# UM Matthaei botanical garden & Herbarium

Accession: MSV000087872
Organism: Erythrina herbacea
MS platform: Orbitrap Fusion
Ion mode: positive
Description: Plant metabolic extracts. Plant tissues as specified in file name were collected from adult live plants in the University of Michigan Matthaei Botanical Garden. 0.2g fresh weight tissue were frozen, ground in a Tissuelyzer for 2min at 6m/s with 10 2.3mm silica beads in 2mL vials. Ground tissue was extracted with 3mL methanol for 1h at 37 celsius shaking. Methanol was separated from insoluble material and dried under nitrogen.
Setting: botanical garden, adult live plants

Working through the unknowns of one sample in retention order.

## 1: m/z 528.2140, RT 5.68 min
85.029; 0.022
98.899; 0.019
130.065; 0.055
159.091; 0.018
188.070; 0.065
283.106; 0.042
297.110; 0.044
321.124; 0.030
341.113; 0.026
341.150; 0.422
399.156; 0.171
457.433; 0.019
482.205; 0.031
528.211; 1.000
Low-mass fragments fit 130.065 C9H8N+, 85.029 C4H5O2+.

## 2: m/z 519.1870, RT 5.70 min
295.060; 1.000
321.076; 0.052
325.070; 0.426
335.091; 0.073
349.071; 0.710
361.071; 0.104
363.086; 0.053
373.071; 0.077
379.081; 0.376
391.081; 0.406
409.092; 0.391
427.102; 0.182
Likely formula C26H30O11 ([M+H]+, ion C26H31O11+). Some main peaks are unassigned, so the spectrum may be mixed.

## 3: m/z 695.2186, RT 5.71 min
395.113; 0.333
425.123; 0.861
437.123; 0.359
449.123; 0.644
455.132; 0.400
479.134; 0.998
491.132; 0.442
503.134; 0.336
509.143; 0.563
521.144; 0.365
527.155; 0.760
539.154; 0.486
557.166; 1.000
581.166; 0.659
Tentative composition C32H39O17+. A better scan would help confirm this.
Peak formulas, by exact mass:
395.113 C22H19O7+
425.123 C23H21O8+
437.123 C24H21O8+
527.155 C27H27O11+ (C5H12O6 lost)
557.166 C28H29O12+ (C4H10O5 lost)
581.166 C30H29O12+ (C2H10O5 lost)

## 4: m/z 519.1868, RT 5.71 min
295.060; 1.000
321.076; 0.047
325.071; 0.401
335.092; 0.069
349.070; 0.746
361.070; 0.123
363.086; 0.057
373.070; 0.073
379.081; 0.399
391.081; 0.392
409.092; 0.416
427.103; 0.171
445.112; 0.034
Likely formula C26H30O11 ([M+H]+, ion C26H31O11+). Some main peaks are unassigned, so the spectrum may be mixed.

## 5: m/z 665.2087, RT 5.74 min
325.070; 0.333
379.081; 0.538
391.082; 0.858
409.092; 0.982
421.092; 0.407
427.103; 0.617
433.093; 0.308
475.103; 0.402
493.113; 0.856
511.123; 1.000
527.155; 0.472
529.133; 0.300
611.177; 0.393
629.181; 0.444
Likely formula C31H36O16 ([M+H]+, ion C31H37O16+).

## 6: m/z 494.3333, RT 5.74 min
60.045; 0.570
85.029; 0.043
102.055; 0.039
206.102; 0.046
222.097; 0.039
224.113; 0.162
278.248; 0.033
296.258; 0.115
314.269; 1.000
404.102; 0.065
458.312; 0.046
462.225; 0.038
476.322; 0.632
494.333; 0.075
Likely formula C24H47NO9 ([M+H]+, ion C24H48NO9+).
Peak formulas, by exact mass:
60.045 C2H6NO+
85.029 C4H5O2+
206.102 C8H16NO5+
224.113 C8H18NO6+
296.258 C18H34NO2+ (C6H14O7 lost)
314.269 C18H36NO3+ (C6H12O6 lost)
458.312 C24H44NO7+ (2 H2O lost)
476.322 C24H46NO8+ (H2O lost)
494.333 C24H48NO9+ (precursor)

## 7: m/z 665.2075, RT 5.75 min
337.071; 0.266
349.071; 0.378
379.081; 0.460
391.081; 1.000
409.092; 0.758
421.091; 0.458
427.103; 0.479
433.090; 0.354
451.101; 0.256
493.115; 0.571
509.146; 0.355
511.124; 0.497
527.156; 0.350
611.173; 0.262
Likely formula C31H36O16 ([M+H]+, ion C31H37O16+).

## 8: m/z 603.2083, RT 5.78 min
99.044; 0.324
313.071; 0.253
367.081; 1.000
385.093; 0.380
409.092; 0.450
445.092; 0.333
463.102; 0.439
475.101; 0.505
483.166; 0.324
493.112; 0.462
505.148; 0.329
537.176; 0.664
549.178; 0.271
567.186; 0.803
Precursor loses 3 H2O to 549.178. Low-mass fragments fit 99.044 C5H7O2+.

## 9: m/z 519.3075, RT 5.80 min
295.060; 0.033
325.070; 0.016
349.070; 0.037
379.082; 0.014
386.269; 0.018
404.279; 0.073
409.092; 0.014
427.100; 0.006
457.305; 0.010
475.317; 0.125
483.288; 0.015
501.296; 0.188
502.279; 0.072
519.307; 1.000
Tentative composition C31H44NaO5+. Another ion of the same compound would help confirm this.

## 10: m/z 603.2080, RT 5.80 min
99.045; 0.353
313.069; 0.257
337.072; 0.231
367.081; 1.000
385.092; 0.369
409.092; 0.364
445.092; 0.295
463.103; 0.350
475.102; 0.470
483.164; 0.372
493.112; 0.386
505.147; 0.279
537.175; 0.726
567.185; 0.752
Low-mass fragments fit 99.045 C5H7O2+.

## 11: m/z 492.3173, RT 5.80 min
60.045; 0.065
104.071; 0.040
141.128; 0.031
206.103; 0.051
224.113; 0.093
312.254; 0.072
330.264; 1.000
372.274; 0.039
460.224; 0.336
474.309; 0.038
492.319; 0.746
Tentative composition C24H46NO9+. Likely class: Fatty Acyls.
Peak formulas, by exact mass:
60.045 C2H6NO+
104.071 C4H10NO2+
206.103 C8H16NO5+
224.113 C8H18NO6+
312.254 C18H34NO3+ (C6H12O6 lost)
330.264 C18H36NO4+ (C6H10O5 lost)
492.319 C24H46NO9+ (precursor)

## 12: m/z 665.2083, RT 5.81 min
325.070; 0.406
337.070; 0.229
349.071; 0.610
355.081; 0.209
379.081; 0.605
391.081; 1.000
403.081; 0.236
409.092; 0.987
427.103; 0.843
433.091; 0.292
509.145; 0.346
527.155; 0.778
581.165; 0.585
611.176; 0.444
Likely formula C31H36O16 ([M+H]+, ion C31H37O16+).
Peak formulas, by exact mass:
325.070 C18H13O6+
337.070 C19H13O6+
349.071 C20H13O6+
355.081 C19H15O7+
379.081 C21H15O7+
409.092 C22H17O8+
427.103 C22H19O9+
527.155 C27H27O11+ (C4H10O5 lost)
581.165 C30H29O12+ (CH8O4 lost)
611.176 C31H31O13+ (3 H2O lost)

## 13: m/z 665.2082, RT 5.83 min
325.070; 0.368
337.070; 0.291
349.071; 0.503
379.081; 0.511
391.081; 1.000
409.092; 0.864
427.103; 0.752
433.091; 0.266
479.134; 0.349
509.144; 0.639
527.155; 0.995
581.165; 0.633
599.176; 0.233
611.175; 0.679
Likely formula C31H36O16 ([M+H]+, ion C31H37O16+). Likely class: Flavonoids.
Peak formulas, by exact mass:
325.070 C18H13O6+
337.070 C19H13O6+
349.071 C20H13O6+
379.081 C21H15O7+
409.092 C22H17O8+
427.103 C22H19O9+
527.155 C27H27O11+ (C4H10O5 lost)
581.165 C30H29O12+ (CH8O4 lost)
599.176 C30H31O13+ (CH6O3 lost)
611.175 C31H31O13+ (3 H2O lost)

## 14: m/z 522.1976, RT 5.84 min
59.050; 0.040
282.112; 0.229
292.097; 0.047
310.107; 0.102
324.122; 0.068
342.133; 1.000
Likely formula C25H31NO11 ([M+H]+, ion C25H32NO11+).
Peak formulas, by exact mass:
282.112 C17H16NO3+
310.107 C18H16NO4+
342.133 C19H20NO5+ (C6H12O6 lost)

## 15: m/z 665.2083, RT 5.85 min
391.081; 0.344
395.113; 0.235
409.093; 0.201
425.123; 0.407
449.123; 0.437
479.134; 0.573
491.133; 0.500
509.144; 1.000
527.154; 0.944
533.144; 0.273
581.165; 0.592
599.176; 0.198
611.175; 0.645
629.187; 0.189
Likely formula C31H36O16 ([M+H]+, ion C31H37O16+).
Peak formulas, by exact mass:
395.113 C22H19O7+
409.093 C22H17O8+
425.123 C23H21O8+
527.154 C27H27O11+ (C4H10O5 lost)
533.144 C29H25O10+ (C2H12O6 lost)
581.165 C30H29O12+ (CH8O4 lost)
599.176 C30H31O13+ (CH6O3 lost)
611.175 C31H31O13+ (3 H2O lost)
629.187 C31H33O14+ (2 H2O lost)

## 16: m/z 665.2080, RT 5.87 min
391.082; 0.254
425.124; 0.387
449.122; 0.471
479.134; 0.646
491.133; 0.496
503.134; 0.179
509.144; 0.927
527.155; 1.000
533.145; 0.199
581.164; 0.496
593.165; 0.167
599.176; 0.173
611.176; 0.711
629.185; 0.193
Likely formula C31H36O16 ([M+H]+, ion C31H37O16+).
Peak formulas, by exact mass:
425.124 C23H21O8+
503.134 C28H23O9+ (C3H14O7 lost)
527.155 C27H27O11+ (C4H10O5 lost)
533.145 C29H25O10+ (C2H12O6 lost)
581.164 C30H29O12+ (CH8O4 lost)
593.165 C31H29O12+ (H8O4 lost)
599.176 C30H31O13+ (CH6O3 lost)
611.176 C31H31O13+ (3 H2O lost)
629.185 C31H33O14+ (2 H2O lost)

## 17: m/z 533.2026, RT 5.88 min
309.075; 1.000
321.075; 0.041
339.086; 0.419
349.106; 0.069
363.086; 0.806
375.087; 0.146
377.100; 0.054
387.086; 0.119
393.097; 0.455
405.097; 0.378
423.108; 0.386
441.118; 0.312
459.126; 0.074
Tentative composition C27H33O11+. A better scan would help confirm this. Some main peaks are unassigned, so the spectrum may be mixed.

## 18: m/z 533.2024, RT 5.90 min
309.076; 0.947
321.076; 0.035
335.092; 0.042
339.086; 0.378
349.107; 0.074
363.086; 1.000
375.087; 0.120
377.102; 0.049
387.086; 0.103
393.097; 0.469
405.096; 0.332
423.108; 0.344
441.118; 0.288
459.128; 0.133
Tentative composition C27H33O11+. Some main peaks are unassigned, so the spectrum may be mixed.

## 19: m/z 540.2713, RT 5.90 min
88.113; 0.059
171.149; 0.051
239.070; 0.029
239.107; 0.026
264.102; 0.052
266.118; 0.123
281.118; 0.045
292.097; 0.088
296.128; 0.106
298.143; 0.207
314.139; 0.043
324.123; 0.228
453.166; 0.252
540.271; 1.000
Low-mass fragments fit 171.149 C9H19N2O+, 88.113 C5H14N+.

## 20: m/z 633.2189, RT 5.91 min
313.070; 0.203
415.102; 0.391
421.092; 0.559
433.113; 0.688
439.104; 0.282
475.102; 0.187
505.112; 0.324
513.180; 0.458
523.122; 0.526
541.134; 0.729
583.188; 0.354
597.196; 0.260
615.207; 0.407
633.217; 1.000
Tentative composition C31H37O14+. A better scan would help confirm this.

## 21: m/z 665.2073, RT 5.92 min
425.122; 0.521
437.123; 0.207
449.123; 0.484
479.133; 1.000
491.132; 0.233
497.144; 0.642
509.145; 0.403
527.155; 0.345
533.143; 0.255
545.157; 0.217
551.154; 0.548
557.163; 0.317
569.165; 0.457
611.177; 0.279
Likely formula C31H36O16 ([M+H]+, ion C31H37O16+).
Peak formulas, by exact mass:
425.122 C23H21O8+
437.123 C24H21O8+
497.144 C26H25O10+ (C5H12O6 lost)
527.155 C27H27O11+ (C4H10O5 lost)
551.154 C29H27O11+ (C2H10O5 lost)
569.165 C29H29O12+ (C2H8O4 lost)
611.177 C31H31O13+ (3 H2O lost)

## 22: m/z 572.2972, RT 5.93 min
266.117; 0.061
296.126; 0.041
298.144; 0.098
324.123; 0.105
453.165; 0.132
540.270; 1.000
Tentative composition C26H48NNaO9P+. Another ion of the same compound would help confirm this.
Peak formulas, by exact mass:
266.117 C17H16NO2+
298.144 C18H20NO3+
540.270 C25H44NNaO8P+ (CH4O lost)

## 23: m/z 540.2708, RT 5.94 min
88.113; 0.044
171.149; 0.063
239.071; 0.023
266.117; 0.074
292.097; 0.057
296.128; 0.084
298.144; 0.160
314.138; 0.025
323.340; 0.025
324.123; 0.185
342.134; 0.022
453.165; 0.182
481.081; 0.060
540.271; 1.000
Low-mass fragments fit 171.149 C9H19N2O+, 88.113 C5H14N+.

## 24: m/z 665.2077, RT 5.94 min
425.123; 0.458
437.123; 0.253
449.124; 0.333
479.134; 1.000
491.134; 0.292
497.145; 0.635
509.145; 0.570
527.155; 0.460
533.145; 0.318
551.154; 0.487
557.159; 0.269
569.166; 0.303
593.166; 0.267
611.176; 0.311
Likely formula C31H36O16 ([M+H]+, ion C31H37O16+).
Peak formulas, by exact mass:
425.123 C23H21O8+
437.123 C24H21O8+
497.145 C26H25O10+ (C5H12O6 lost)
527.155 C27H27O11+ (C4H10O5 lost)
533.145 C29H25O10+ (C2H12O6 lost)
569.166 C29H29O12+ (C2H8O4 lost)
593.166 C31H29O12+ (H8O4 lost)
611.176 C31H31O13+ (3 H2O lost)

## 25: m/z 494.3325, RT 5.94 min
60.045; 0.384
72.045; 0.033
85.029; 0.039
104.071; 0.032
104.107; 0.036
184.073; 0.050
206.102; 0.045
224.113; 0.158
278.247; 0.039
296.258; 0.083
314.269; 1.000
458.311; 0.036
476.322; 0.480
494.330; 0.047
Likely formula C24H47NO9 ([M+H]+, ion C24H48NO9+).
Peak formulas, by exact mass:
60.045 C2H6NO+
206.102 C8H16NO5+
224.113 C8H18NO6+
296.258 C18H34NO2+ (C6H14O7 lost)
314.269 C18H36NO3+ (C6H12O6 lost)
476.322 C24H46NO8+ (H2O lost)
494.330 C24H48NO9+ (precursor)

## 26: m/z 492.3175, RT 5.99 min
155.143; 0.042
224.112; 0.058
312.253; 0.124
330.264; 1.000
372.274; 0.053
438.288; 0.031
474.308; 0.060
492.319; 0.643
Tentative composition C24H46NO9+. Likely class: Fatty Acyls.
Peak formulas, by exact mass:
155.143 C10H19O+
224.112 C8H18NO6+
312.253 C18H34NO3+ (C6H12O6 lost)
330.264 C18H36NO4+ (C6H10O5 lost)
372.274 C20H38NO5+ (C4H8O4 lost)
474.308 C24H44NO8+ (H2O lost)
492.319 C24H46NO9+ (precursor)

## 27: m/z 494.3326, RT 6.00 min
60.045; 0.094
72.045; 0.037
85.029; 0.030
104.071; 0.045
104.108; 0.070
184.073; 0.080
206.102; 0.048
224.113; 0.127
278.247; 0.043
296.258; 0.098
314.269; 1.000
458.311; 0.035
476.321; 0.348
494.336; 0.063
Likely formula C24H47NO9 ([M+H]+, ion C24H48NO9+).
Peak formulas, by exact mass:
60.045 C2H6NO+
104.071 C4H10NO2+
104.108 C5H14NO+
206.102 C8H16NO5+
224.113 C8H18NO6+
296.258 C18H34NO2+ (C6H14O7 lost)
314.269 C18H36NO3+ (C6H12O6 lost)
476.321 C24H46NO8+ (H2O lost)
494.336 C24H48NO9+ (precursor)

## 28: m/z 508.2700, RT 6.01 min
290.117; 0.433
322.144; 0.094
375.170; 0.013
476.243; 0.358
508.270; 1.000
Tentative formulas, best first: C30H38NO6+ (76% of fragment height).

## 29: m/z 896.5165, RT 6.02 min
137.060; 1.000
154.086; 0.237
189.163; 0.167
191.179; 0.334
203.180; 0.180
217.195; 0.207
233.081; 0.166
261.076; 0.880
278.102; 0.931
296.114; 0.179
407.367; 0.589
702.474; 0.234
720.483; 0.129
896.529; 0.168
Low-mass fragments fit 154.086 C8H12NO2+.
